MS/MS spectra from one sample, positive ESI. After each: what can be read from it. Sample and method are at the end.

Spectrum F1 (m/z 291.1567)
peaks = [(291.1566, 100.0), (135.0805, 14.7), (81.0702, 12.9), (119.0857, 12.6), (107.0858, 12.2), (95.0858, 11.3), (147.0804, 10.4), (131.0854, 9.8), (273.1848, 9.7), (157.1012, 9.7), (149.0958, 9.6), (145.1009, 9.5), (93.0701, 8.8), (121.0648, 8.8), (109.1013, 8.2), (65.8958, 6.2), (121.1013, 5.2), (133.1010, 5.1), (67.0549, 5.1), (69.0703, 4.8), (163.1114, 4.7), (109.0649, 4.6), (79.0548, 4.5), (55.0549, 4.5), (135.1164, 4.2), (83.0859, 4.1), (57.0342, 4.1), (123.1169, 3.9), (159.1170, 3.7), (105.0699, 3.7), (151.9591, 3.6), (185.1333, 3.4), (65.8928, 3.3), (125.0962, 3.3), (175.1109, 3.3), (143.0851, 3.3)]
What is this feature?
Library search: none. No formula scored well. By mass alone: 149.0958 C10H13O+, 135.0805 C9H11O+, 125.0962 C8H13O+, 121.0648 C8H9O+, 119.0857 C9H11+, 109.1013 C8H13+, 109.0649 C7H9O+, 107.0858 C8H11+, 105.0699 C8H9+, 95.0858 C7H11+, 93.0701 C7H9+, 83.0859 C6H11+, 81.0702 C6H9+, 79.0548 C6H7+, 69.0703 C5H9+. Observed at 3.1 min.

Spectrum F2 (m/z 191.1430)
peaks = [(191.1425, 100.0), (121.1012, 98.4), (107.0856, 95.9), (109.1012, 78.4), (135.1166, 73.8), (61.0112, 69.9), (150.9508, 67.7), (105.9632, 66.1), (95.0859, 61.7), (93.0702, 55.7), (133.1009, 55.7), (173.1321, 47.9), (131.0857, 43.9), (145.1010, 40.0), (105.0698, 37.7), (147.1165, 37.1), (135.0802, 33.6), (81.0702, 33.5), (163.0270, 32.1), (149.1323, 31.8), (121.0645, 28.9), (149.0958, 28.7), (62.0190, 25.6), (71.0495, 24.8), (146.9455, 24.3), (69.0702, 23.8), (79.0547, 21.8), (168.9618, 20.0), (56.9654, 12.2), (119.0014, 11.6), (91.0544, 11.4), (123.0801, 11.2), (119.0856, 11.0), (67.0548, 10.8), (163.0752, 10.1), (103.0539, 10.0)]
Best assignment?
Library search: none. No formula scored well. By mass alone: 149.1323 C11H17+, 149.0958 C10H13O+, 145.1010 C11H13+, 135.0802 C9H11O+, 131.0857 C10H11+, 123.0801 C8H11O+, 121.0645 C8H9O+, 119.0856 C9H11+, 109.1012 C8H13+, 107.0856 C8H11+, 105.0698 C8H9+, 103.0539 C8H7+, 95.0859 C7H11+, 93.0702 C7H9+, 91.0544 C7H7+, 81.0702 C6H9+, 79.0547 C6H7+, 71.0495 C4H7O+, 69.0702 C5H9+, 67.0548 C5H7+. Observed at 3.3 min.

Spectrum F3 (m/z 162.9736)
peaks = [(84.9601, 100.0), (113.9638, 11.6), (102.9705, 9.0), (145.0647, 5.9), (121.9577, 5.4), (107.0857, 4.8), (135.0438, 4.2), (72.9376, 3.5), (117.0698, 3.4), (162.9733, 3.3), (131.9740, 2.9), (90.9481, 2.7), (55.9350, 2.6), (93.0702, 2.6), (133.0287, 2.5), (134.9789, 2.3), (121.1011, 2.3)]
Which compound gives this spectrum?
Reads as inorganic or metal-containing ion. Confidence 0.80. Observed at 3.2 min.

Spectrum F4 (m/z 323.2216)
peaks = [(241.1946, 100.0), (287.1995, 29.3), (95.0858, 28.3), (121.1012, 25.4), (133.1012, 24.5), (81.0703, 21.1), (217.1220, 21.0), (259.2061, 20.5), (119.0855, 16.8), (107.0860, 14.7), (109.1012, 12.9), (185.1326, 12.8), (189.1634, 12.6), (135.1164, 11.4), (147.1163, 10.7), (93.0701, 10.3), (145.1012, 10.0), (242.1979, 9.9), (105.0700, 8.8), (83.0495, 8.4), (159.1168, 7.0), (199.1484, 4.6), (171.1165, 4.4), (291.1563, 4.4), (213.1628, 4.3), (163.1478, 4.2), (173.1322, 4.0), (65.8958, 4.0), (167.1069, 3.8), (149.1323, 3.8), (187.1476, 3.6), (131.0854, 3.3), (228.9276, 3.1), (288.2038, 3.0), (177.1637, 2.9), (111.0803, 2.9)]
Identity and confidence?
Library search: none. No formula scored well. By mass alone: 159.1168 C12H15+, 145.1012 C11H13+, 119.0855 C9H11+, 109.1012 C8H13+, 107.0860 C8H11+, 105.0700 C8H9+, 95.0858 C7H11+, 93.0701 C7H9+, 83.0495 C5H7O+, 81.0703 C6H9+. Observed at 3.2 min.

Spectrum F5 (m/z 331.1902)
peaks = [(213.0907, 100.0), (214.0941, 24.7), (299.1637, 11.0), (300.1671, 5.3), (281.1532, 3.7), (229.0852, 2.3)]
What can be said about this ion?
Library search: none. No formula scored well. Observed at 3.2 min.

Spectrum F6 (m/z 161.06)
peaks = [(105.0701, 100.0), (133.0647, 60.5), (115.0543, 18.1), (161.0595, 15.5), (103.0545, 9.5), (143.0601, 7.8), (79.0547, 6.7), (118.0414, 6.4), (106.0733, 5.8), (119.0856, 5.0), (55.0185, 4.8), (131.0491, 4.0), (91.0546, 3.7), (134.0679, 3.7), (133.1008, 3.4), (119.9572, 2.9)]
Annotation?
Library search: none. No formula scored well. By mass alone: 115.0543 C9H7+, 105.0701 C8H9+, 103.0545 C8H7+, 79.0547 C6H7+. Observed at 3.2 min.

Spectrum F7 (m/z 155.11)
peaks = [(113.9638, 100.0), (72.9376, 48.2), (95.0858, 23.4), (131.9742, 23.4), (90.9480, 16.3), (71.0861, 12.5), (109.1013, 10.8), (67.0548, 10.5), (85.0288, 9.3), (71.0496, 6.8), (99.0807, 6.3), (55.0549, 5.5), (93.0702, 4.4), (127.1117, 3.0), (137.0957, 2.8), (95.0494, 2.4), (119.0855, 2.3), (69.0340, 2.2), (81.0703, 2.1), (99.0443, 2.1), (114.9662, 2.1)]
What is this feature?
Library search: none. No formula scored well. Observed at 3.2 min.

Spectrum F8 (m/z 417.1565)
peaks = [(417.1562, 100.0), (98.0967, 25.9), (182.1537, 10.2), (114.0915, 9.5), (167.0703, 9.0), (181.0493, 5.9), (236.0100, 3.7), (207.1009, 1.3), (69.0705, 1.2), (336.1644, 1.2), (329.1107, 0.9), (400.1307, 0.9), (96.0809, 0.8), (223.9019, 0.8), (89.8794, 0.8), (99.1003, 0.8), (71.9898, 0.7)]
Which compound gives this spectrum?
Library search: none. No formula scored well. By mass alone: 114.0915 C6H12NO+, 98.0967 C6H12N+. Observed at 3.2 min.

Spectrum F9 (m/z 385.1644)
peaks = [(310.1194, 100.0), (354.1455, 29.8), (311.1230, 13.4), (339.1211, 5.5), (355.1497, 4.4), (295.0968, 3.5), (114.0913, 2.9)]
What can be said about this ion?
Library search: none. No formula scored well. Observed at 3.2 min.

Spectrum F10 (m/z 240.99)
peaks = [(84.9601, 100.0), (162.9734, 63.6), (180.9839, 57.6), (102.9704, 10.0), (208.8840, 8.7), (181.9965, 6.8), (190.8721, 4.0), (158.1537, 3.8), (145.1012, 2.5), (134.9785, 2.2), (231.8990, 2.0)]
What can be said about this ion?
Reads as inorganic or metal-containing ion. Confidence 0.80. Observed at 3.3 min.

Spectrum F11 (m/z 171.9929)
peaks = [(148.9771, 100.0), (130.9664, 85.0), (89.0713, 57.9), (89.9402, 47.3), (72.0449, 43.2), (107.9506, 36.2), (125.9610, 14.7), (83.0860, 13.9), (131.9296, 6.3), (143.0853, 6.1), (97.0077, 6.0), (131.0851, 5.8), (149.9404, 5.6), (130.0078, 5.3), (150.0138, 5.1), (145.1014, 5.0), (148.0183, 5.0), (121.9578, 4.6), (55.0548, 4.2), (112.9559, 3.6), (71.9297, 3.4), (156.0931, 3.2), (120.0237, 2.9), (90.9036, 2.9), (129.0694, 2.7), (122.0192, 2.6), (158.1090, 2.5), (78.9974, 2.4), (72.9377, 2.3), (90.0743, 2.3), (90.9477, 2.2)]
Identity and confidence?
Reads as inorganic or metal-containing ion. Confidence 0.80. Observed at 3.3 min.

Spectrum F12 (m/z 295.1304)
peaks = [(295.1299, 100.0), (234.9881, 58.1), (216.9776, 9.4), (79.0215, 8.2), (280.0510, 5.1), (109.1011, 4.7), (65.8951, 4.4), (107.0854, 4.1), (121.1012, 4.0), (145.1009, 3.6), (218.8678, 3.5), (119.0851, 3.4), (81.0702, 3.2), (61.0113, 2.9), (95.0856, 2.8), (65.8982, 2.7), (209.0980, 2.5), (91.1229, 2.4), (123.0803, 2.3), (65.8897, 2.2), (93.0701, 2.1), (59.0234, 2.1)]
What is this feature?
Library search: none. No formula scored well. By mass alone: 145.1009 C11H13+, 109.1011 C8H13+, 107.0854 C8H11+, 81.0702 C6H9+. Observed at 3.2 min.

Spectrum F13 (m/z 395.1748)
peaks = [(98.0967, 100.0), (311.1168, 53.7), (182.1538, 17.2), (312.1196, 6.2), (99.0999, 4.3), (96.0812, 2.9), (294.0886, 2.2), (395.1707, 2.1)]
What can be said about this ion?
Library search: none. No formula scored well. By mass alone: 98.0967 C6H12N+. Observed at 3.2 min.

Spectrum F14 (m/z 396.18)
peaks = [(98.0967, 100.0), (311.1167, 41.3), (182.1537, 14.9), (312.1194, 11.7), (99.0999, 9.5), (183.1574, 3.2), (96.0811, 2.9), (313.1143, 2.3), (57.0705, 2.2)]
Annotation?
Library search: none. No formula scored well. By mass alone: 98.0967 C6H12N+. Observed at 3.2 min.

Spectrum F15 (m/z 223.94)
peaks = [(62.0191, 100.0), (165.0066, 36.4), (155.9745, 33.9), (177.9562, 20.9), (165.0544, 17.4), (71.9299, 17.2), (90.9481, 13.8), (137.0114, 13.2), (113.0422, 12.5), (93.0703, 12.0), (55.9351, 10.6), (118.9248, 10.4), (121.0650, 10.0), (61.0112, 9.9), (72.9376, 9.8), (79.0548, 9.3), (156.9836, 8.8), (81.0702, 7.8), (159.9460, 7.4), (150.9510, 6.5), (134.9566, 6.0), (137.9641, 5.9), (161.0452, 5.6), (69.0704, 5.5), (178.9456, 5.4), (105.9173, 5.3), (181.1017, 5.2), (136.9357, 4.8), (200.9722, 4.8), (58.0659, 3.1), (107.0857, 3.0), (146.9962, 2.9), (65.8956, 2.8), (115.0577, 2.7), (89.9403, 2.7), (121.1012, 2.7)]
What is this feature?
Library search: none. No formula scored well. Observed at 3.1 min.

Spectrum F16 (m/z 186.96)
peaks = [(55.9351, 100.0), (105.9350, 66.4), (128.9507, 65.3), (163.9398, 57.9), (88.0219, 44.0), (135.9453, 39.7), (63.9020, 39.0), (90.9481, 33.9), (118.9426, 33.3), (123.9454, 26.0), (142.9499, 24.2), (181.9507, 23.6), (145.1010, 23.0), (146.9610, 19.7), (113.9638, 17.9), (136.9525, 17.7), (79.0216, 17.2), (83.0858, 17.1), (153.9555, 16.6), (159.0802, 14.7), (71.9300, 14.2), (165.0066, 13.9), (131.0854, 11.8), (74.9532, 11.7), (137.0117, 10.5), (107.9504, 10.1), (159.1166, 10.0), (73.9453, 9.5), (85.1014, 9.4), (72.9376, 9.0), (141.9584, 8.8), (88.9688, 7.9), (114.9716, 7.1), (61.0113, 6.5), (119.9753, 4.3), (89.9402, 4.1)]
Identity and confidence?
Reads as inorganic or metal-containing ion. Confidence 0.80. Observed at 3.2 min.

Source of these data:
Sample origin: Euphorbiaceae
Mass spectrometer: Q-Exactive Plus
Preparation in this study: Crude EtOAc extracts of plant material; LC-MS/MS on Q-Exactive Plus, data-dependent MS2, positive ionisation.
Extract: ethyl acetate
Material: plant crude extract
Setting: New Caledonia
Method: Q-Exactive Plus, ddMS2, positive mode
Project: New Caledonian Euphorbiaceae part2
MassIVE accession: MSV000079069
